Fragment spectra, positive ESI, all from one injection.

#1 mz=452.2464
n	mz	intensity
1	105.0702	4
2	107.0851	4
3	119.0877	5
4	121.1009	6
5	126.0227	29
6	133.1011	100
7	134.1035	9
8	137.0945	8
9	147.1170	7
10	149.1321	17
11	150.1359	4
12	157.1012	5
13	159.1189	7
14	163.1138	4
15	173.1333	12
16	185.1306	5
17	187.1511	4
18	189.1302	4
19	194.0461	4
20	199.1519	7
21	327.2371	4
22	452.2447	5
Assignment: Low-mass fragments fit 173.1333 C13H17+, 157.1012 C12H13+, 149.1321 C11H17+, 147.1170 C11H15+, 133.1011 C10H13+, 121.1009 C9H13+. tR 289 s.

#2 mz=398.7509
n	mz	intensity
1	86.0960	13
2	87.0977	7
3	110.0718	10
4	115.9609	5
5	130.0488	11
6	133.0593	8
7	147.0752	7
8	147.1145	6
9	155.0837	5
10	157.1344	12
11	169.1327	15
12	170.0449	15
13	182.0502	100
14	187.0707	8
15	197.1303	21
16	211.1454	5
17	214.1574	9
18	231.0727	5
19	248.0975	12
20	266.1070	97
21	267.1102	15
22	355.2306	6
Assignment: Low-mass fragments fit 157.1344 C8H17N2O+, 86.0960 C5H12N+. tR 256 s.

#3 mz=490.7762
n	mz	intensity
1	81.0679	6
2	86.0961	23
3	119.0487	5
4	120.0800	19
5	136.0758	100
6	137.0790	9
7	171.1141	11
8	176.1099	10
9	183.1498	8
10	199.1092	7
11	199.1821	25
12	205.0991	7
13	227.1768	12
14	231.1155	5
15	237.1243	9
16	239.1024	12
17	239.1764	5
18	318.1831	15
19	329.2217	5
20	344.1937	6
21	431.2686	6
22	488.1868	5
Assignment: Low-mass fragments fit 120.0800 C8H10N+, 86.0961 C5H12N+. Commonly read as 120.0800 (phenylalanine immonium), 86.0961 (leucine or isoleucine immonium), though other structures fit. tR 277 s.

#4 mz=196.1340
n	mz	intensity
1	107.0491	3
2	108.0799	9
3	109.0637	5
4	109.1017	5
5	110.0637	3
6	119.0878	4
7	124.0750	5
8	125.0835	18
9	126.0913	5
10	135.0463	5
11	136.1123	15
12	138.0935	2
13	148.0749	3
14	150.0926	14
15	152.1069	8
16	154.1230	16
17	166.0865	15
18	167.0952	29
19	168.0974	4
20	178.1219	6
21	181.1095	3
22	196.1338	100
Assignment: Composition C11H18NO2+; not identified further. (p = 0.99). tR 257 s.
Annotated peaks: 107.0491 C7H7O+ loss of C4H11NO; 108.0799 C7H10N+ loss of C4H8O2; 109.1017 C8H13+ loss of C3H5NO2; 124.0750 C7H10NO+ loss of C4H8O; 126.0913 C7H12NO+ loss of C4H6O; 136.1123 C9H14N+ loss of C2H4O2; 148.0749 C9H10NO+ loss of C2H8O; 152.1069 C9H14NO+ loss of C2H4O; 154.1230 C9H16NO+ loss of C2H2O; 166.0865 C9H12NO2+ loss of C2H6; 178.1219 C11H16NO+ loss of H2O; 196.1338 precursor

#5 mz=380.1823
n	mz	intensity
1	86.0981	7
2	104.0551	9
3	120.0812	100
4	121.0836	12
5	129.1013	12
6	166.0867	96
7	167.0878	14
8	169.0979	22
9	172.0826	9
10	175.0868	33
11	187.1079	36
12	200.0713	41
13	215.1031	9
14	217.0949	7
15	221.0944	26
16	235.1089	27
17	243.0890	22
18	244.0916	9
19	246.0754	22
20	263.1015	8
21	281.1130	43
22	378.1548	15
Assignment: C18H26N3O6+; most likely C18H25N3O6 as [M+H]+. No structure assigned. (p = 0.95). tR 225 s.
Annotated peaks: 120.0812 C8H10N+; 129.1013 C6H13N2O+; 166.0867 C9H12NO2+; 169.0979 C8H13N2O2+; 175.0868 C10H11N2O+; 187.1079 C8H15N2O3+ loss of C10H11NO3; 200.0713 C12H10NO2+ loss of C6H16N2O4; 215.1031 C9H15N2O4+ loss of C9H11NO2; 235.1089 C12H15N2O3+ loss of C6H11NO3; 243.0890 C14H13NO3+•; 246.0754 C13H12NO4+ loss of C5H14N2O2; 263.1015 C13H15N2O4+ loss of C5H11NO2; 281.1130 C13H17N2O5+ loss of C5H9NO
Possible structures for C18H25N3O6 [M+H]+ (probability): Val-Asp-Phe, CC(C)C(N)C(=O)NC(CC(=O)O)C(=O)NC(Cc1ccccc1)C(=O)O (0.30); not listed (0.70)

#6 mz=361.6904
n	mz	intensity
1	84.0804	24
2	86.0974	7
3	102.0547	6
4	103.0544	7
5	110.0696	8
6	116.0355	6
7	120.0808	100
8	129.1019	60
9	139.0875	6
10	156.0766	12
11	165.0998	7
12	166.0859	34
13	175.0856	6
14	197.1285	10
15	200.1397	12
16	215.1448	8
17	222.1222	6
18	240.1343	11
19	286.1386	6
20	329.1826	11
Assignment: Low-mass fragments fit 139.0875 C7H11N2O+, 120.0808 C8H10N+, 103.0544 C8H7+, 102.0547 C4H8NO2+, 86.0974 C5H12N+, 84.0804 C5H10N+. Commonly read as 120.0808 (phenylalanine immonium), 84.0804 (lysine or pipecolate immonium), though other structures fit. tR 242 s.

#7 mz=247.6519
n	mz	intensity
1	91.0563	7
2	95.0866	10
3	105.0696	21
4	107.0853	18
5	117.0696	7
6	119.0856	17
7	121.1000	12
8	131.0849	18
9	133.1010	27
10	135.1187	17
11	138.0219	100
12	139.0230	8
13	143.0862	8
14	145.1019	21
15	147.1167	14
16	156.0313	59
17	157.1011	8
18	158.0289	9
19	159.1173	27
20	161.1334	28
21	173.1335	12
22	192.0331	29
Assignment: Unassigned. tR 315 s.

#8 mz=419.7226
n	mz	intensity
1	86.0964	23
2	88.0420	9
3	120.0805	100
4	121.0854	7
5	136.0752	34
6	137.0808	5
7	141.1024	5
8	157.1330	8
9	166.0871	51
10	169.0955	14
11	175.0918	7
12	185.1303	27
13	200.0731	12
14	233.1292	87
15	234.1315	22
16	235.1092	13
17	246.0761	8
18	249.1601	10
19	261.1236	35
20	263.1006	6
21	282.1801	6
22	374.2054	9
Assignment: Low-mass fragments fit 166.0871 C9H12NO2+, 120.0805 C8H10N+, 86.0964 C5H12N+. Commonly read as 120.0805 (phenylalanine immonium), 86.0964 (leucine or isoleucine immonium), though other structures fit. tR 271 s.

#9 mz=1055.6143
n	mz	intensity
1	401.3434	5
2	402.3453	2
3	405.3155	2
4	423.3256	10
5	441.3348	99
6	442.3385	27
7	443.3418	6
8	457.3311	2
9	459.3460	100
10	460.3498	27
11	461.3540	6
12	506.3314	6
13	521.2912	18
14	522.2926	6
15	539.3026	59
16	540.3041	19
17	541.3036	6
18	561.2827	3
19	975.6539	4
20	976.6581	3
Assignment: Best ion formula, uncertain: C54H96NaO14S2+. (p = 0.65). tR 370 s.
Annotated peaks: 975.6539 C54H96NaO11S+ loss of SO3

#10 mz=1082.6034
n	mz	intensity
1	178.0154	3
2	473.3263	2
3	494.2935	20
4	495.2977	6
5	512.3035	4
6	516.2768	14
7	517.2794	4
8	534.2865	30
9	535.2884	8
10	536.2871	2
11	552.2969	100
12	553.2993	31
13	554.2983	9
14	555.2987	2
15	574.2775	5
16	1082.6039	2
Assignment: Best ion formula, uncertain: C54H94N2NaO14S2+. The selected precursor is its M+1 isotope peak. tR 314 s.

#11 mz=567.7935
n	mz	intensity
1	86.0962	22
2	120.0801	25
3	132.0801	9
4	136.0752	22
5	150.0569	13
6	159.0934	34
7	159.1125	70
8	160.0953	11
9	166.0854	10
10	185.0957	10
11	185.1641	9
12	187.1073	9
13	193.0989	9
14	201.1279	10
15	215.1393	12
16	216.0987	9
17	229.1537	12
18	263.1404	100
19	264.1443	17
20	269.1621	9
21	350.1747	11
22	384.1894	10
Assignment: Low-mass fragments fit 132.0801 C9H10N+, 120.0801 C8H10N+, 86.0962 C5H12N+. Commonly read as 120.0801 (phenylalanine immonium), 86.0962 (leucine or isoleucine immonium), though other structures fit. tR 256 s.

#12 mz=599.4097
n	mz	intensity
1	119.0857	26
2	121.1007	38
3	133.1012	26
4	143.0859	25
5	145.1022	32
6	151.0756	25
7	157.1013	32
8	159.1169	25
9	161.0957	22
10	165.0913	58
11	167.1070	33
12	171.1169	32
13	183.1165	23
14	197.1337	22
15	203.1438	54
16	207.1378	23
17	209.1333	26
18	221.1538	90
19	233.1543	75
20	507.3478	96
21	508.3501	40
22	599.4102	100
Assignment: Best ion formula, uncertain: C40H55O4+. (p = 0.79). tR 364 s.
Annotated peaks: 119.0857 C9H11+; 121.1007 C9H13+; 133.1012 C10H13+; 143.0859 C11H11+; 151.0756 C9H11O2+; 157.1013 C12H13+; 159.1169 C12H15+; 161.0957 C11H13O+; 165.0913 C10H13O2+; 167.1070 C10H15O2+; 171.1169 C13H15+; 183.1165 C14H15+; 197.1337 C15H17+; 203.1438 C14H19O+; 207.1378 C13H19O2+; 209.1333 C16H17+; 221.1538 C14H21O2+; 233.1543 C15H21O2+; 507.3478 C33H47O4+ loss of C7H8; 599.4102 precursor

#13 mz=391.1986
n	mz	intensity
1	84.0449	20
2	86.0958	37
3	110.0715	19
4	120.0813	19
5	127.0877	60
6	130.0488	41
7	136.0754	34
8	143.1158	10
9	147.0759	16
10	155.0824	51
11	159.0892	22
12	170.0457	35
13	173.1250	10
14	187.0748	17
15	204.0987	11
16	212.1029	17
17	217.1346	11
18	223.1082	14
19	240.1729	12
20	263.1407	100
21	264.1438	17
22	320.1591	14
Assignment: Low-mass fragments fit 147.0759 C5H11N2O3+, 120.0813 C8H10N+, 86.0958 C5H12N+, 84.0449 C4H6NO+. Commonly read as 120.0813 (phenylalanine immonium), 86.0958 (leucine or isoleucine immonium), 84.0449 (glutamate or glutamine fragment), though other structures fit. tR 224 s.

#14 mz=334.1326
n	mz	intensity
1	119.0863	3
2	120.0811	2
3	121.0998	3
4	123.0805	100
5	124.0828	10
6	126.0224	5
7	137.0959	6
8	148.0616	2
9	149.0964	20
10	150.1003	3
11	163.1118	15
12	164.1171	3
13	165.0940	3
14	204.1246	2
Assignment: Best ion formula, uncertain: C14H24NO6S+. This ion alone may not settle the call. (p = 0.78). tR 247 s.
Annotated peaks: 123.0805 C8H11O+; 126.0224 C2H8NO3S+; 137.0959 C9H13O+ loss of C5H11NO5S; 149.0964 C10H13O+ loss of C4H11NO5S; 163.1118 C11H15O+ loss of C3H9NO5S

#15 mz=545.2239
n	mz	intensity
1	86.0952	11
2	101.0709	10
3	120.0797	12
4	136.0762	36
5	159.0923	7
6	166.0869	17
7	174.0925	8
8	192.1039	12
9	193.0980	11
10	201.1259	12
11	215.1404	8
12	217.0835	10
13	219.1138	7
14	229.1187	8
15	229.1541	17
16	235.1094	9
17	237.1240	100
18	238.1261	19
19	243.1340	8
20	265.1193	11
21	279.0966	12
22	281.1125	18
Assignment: Best ion formula, uncertain: C26H33N4O9+. (p = 0.52). tR 233 s.
Annotated peaks: 101.0709 C4H9N2O+; 136.0762 C8H10NO+; 159.0923 C10H11N2+; 166.0869 C9H12NO2+; 193.0980 C10H13N2O2+; 201.1259 C12H15N3+•; 215.1404 C10H19N2O3+; 217.0835 C11H11N3O2+•; 219.1138 C12H15N2O2+; 229.1187 C10H17N2O4+; 229.1541 C11H21N2O3+; 237.1240 C12H17N2O3+; 243.1340 C11H19N2O4+; 265.1193 C13H17N2O4+; 279.0966 C13H15N2O5+; 281.1125 C13H17N2O5+
Possible structures for C26H32N4O9 [M+H]+ (probability): CC(O)C(N)C(=O)NC(Cc1ccc(O)cc1)C(=O)NC(CC(=O)O)C(=O)NC(Cc1ccccc1)C(=O)O (in silico) (0.11); not listed (0.89)

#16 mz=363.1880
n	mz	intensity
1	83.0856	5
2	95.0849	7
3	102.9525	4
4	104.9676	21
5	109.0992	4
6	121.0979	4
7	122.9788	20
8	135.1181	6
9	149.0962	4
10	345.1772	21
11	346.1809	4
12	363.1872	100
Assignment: Mass differences fit H2O to 345.1772. Low-mass fragments fit 95.0849 C7H11+, 83.0856 C6H11+. tR 315 s.

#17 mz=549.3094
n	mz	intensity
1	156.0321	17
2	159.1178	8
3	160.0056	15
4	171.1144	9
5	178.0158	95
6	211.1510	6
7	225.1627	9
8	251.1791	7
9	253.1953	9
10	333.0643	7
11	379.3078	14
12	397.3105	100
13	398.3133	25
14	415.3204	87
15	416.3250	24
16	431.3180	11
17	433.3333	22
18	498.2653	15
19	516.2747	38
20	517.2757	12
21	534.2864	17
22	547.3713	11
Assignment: Best ion formula, uncertain: C27H49O9S+. This ion alone may not settle the call. tR 284 s.

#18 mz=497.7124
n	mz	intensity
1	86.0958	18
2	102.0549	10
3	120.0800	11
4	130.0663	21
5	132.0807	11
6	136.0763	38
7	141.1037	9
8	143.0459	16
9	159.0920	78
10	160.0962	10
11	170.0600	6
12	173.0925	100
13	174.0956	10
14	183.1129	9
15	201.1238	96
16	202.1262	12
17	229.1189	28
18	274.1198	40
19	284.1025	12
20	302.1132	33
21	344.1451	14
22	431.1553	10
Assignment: Low-mass fragments fit 159.0920 C10H11N2+, 136.0763 C8H10NO+, 132.0807 C9H10N+, 120.0800 C8H10N+, 102.0549 C4H8NO2+, 86.0958 C5H12N+. Commonly read as 159.0920 (tryptophan immonium), 136.0763 (tyrosine immonium), 86.0958 (leucine or isoleucine immonium), though other structures fit. tR 253 s.

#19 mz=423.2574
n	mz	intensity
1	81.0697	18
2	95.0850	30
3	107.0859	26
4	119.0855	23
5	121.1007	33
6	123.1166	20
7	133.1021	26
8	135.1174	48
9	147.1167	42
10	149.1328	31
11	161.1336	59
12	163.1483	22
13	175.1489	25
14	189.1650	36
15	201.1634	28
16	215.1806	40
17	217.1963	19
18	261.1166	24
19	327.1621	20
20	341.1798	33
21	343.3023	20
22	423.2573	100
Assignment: C24H39O4S+; most likely C24H42O6S as [M+H-2H2O]+. No structure assigned. (p = 0.76). tR 356 s.
Annotated peaks: 81.0697 C6H9+; 95.0850 C7H11+; 107.0859 C8H11+; 119.0855 C9H11+; 121.1007 C9H13+; 123.1166 C9H15+; 133.1021 C10H13+; 135.1174 C10H15+; 147.1167 C11H15+; 149.1328 C11H17+; 163.1483 C12H19+; 175.1489 C13H19+; 201.1634 C15H21+; 215.1806 C16H23+; 217.1963 C16H25+; 261.1166 C12H21O4S+ loss of C12H18; 327.1621 C17H27O4S+ loss of C7H12; 341.1798 C18H29O4S+ loss of C6H10; 423.2573 precursor
Possible structures (probability): CC(CCCOS(=O)(=O)O)C1CCC2C3C(O)CC4CC(O)CCC4(C)C3CCC12C as [M+H-2H2O]+ (0.26); CC(CCCOS(=O)(=O)O)C1CCC2C3CC=C4CC(O)CCC4(C)C3CCC12C as [M+H-H2O]+ (0.08); CC(CCCOS(=O)(=O)O)C1CCC2C3CC(O)C4CC(O)CCC4(C)C3CCC12C as [M+H-2H2O]+ (in silico) (0.03); not listed (0.63)

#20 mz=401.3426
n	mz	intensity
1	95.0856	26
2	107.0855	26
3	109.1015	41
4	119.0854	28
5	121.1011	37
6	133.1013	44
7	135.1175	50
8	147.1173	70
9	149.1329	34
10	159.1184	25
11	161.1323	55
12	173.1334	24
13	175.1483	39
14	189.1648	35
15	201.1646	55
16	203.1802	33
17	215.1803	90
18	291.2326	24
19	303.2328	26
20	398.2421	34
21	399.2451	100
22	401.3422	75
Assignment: Composition C27H45O2+; not identified further. (p = 0.99). tR 358 s.
Annotated peaks: 95.0856 C7H11+; 107.0855 C8H11+; 109.1015 C8H13+; 119.0854 C9H11+; 121.1011 C9H13+; 133.1013 C10H13+; 135.1175 C10H15+; 147.1173 C11H15+; 149.1329 C11H17+; 161.1323 C12H17+; 173.1334 C13H17+; 175.1483 C13H19+; 189.1648 C14H21+; 201.1646 C15H21+; 203.1802 C15H23+ loss of C12H22O2; 215.1803 C16H23+ loss of C11H22O2; 291.2326 C19H31O2+ loss of C8H14; 303.2328 C20H31O2+ loss of C7H14; 401.3422 precursor
Possible structures (probability): CC(CCCC(CO)CO)C1CCC2C3C(O)CC4CC(O)CCC4(C)C3CCC12C as [M+H-2H2O]+ (0.07); 3beta-Hydroxy-5beta-cholestan-26-oic acid, CC(CCCC(C)C1CCC2C3CCC4CC(O)CCC4(C)C3CCC12C)C(=O)O as [M+H-H2O]+ (0.03); CC(CCCC(CO)CO)C1CCC2C3CCC4CC(O)CCC4(C)C3CC(O)C12C as [M+H-2H2O]+ (in silico) (0.03); not listed (0.87)

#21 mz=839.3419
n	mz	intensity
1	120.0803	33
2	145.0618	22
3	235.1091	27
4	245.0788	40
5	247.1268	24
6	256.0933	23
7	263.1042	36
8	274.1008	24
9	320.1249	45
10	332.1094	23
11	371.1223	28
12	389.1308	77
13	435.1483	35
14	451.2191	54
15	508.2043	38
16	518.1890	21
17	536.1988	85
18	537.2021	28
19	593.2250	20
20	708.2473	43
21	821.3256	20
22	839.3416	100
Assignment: Low-mass fragments fit 120.0803 C8H10N+. Commonly read as 120.0803 (phenylalanine immonium), though other structures fit. tR 240 s.

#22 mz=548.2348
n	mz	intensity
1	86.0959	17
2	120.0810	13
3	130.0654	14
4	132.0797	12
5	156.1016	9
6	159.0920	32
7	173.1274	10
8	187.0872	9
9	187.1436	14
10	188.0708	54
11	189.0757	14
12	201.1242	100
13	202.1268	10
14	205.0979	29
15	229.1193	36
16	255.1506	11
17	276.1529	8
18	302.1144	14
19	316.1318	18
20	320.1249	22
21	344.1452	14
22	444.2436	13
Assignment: Low-mass fragments fit 159.0920 C10H11N2+, 130.0654 C9H8N+, 120.0810 C8H10N+, 86.0959 C5H12N+. Commonly read as 159.0920 (tryptophan immonium), 86.0959 (leucine or isoleucine immonium), though other structures fit. tR 250 s.

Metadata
Organism or sample type: Kyphosus vaigiensis
Instrument: maXis
Preparation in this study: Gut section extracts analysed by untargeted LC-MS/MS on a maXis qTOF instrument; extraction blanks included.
Run details: material: gut (foregut or midgut); setting: farmed; treatment: Sargassum diet
Data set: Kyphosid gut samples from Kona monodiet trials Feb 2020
Keywords: fish, seaweed, digestion, metabolomics
